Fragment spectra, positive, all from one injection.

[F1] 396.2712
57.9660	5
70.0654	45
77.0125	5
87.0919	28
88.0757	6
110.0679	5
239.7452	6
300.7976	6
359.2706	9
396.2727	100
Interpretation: By mass alone: 88.0757 C4H10NO+, 87.0919 C4H11N2+, 70.0654 C4H8N+. Commonly read as 70.0654 (proline immonium), though other structures fit. Retention time: 270 s.

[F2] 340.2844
60.0448	100	C2H6NO+
67.0546	9	C5H7+
69.0702	6	C5H9+
79.0546	7	C6H7+
81.0700	10	C6H9+
82.0654	7	C5H8N+
91.0541	9	C7H7+
95.0857	11	C7H11+
102.0551	24	C4H8NO2+
109.1013	8	C8H13+
119.0854	6	C9H11+
166.1306	5
178.1873	7
245.2263	9	C18H29+ loss of C2H9NO3
250.8551	6
262.2528	48	C18H32N+ loss of C2H6O3
280.2643	29	C18H34NO+ loss of C2H4O2
298.2740	7	C18H36NO2+ loss of C2H2O
322.2740	9	C20H36NO2+ loss of H2O
340.2846	66	precursor
Interpretation: A weak lead: Cer 20:2;O2, C20H37NO3, [M+H]+. Estimated probability 0.59. Retention time: 366 s.

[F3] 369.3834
66.9148	4
165.0690	4
181.9820	5
182.8628	4
202.0499	4
263.9863	4
324.3257	100	C21H42NO+ loss of C2H7N
325.3329	6
369.3842	50	precursor
Interpretation: Likely formula C23H48N2O ([M+H]+, ion C23H49N2O+). Estimated probability 0.89. Retention time: 476 s.
Ranked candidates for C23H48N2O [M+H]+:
  Stearamidopropyl dimethylamine, CCCCCCCCCCCCCCCCCC(=O)NCCCN(C)C 46%
  N-[3-(dimethylamino)propyl]-16-methylheptadecanamide, CC(C)CCCCCCCCCCCCCCC(=O)NCCCN(C)C 18%
  N-[1-(dimethylamino)propan-2-yl]octadecanamide, CCCCCCCCCCCCCCCCCC(=O)NC(C)CN(C)C 9%
  N-[3-(ethylamino)propyl]octadecanamide, CCCCCCCCCCCCCCCCCC(=O)NCCCNCC 3%
  other 24%

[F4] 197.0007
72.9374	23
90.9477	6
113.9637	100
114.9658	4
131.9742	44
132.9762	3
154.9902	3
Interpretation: Reads as inorganic or metal-containing ion. Estimated probability 0.80. Retention time: 720 s.

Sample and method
Organism: Rattus
MS platform: Q Exactive
Study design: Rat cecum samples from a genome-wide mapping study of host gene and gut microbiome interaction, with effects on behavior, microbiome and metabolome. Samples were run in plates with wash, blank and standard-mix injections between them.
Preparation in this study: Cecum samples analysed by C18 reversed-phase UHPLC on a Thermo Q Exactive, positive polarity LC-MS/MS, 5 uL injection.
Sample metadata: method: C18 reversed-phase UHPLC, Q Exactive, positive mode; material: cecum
Study: SEED - Rat Cecum
MassIVE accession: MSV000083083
